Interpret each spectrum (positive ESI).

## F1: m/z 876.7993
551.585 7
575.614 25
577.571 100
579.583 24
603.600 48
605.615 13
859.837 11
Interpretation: The ion is C55H106NO6+. This scan alone may not settle the call. Elutes at 71.5 min.

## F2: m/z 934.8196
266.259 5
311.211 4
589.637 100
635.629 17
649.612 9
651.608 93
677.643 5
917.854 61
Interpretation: Tentative composition C61H108NO5+. This scan alone may not settle the call. Elutes at 71.4 min.

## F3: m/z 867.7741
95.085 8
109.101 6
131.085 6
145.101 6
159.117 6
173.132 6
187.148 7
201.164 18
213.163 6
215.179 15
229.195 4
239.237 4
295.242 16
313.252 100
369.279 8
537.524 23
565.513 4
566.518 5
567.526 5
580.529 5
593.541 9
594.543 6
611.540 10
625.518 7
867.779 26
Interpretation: Tentative composition C57H103O5+. Elutes at 71.6 min.
Assigned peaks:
  95.085 = C7H11+
  109.101 = C8H13+
  131.085 = C10H11+
  145.101 = C11H13+
  159.117 = C12H15+
  173.132 = C13H17+
  187.148 = C14H19+
  201.164 = C15H21+
  213.163 = C16H21+
  215.179 = C16H23+
  229.195 = C17H25+
  239.237 = C16H31O+
  295.242 = C22H31+
  313.252 = C22H33O+
  369.279 = C25H37O2+
  537.524 = C35H69O3+
  611.540 = C41H71O3+
  625.518 = C41H69O4+
  867.779 = C57H103O5+ (precursor)

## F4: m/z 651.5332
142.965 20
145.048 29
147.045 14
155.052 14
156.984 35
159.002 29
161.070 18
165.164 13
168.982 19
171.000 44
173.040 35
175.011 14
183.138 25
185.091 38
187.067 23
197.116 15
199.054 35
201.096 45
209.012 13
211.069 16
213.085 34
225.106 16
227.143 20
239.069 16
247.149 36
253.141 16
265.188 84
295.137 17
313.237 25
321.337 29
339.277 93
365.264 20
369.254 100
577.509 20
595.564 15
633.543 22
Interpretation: Tentative composition C43H71O4+. This scan alone may not settle the call. Elutes at 71.4 min.

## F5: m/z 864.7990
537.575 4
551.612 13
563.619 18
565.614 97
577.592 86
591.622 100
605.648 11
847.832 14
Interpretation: The ion is C54H106NO6+. This scan alone may not settle the call. Elutes at 71.4 min.
Assigned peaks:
  551.612 = C38H79O+
  577.592 = C39H77O2+

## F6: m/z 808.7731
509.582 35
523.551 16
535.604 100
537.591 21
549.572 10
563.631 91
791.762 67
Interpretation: Tentative composition C51H102NO5+. Elutes at 71.6 min.

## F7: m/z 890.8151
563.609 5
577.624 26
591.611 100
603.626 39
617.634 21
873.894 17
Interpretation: The ion is C56H108NO6+. This scan alone may not settle the call. Elutes at 71.4 min.

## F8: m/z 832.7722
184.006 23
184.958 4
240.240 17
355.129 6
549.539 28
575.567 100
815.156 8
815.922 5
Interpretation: Tentative composition C53H102NO5+. This scan alone may not settle the call. Elutes at 71.5 min.

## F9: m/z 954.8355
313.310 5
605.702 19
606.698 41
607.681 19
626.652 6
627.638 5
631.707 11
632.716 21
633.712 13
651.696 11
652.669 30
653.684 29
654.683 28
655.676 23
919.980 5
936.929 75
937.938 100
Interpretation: The ion is C61H110NO6+. The selected precursor is its M+2 isotope peak. Elutes at 71.3 min.

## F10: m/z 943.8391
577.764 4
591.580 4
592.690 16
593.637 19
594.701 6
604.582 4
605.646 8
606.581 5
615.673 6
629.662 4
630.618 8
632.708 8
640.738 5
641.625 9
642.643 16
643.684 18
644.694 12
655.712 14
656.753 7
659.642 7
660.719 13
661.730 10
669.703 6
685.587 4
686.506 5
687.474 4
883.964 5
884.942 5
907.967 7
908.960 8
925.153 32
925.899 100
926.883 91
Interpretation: Tentative composition C59H111N2O6+. This ion alone may not settle the call. Elutes at 71.3 min.

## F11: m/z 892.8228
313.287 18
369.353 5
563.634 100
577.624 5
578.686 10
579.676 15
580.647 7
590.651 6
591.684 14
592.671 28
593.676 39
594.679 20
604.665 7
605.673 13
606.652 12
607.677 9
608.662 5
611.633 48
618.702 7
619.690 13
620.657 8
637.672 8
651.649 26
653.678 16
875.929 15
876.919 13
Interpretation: Tentative composition C56H108NO6+. The selected precursor is its M+2 isotope peak. Elutes at 71.6 min.

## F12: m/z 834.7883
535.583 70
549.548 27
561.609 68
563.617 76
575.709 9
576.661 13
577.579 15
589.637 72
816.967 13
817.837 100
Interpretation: Tentative composition C53H104NO5+. Elutes at 71.6 min.

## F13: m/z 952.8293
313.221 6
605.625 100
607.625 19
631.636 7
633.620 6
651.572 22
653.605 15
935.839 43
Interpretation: Tentative composition C61H110NO6+. Elutes at 71.5 min.
Assigned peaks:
  605.625 = C41H81O2+
  631.636 = C43H83O2+
  633.620 = C42H81O3+
  651.572 = C44H75O3+
  653.605 = C41H81O5+

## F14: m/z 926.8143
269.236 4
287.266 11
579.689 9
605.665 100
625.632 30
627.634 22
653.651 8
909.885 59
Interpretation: Tentative composition C59H108NO6+. Elutes at 71.3 min.

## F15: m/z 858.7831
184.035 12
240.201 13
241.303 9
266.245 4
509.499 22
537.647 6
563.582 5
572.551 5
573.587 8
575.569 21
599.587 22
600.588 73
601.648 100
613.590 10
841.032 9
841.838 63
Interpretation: Tentative composition C55H102NO5+. The selected precursor is its M+2 isotope peak. Elutes at 71.4 min.

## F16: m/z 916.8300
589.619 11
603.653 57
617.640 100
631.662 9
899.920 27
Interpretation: Tentative composition C58H110NO6+. This scan alone may not settle the call. Elutes at 71.5 min.

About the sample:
Sample origin: Homo sapiens
Instrument: LTQ Orbitrap Velos
Study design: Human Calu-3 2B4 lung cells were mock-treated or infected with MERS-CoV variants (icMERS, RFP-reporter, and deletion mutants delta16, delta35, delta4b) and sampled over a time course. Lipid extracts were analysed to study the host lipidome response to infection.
Material: Calu-3 2B4 cells
Time: 24 hours
Method: lipidomics, positive mode
Treatment: icMERS-CoV infection
Study: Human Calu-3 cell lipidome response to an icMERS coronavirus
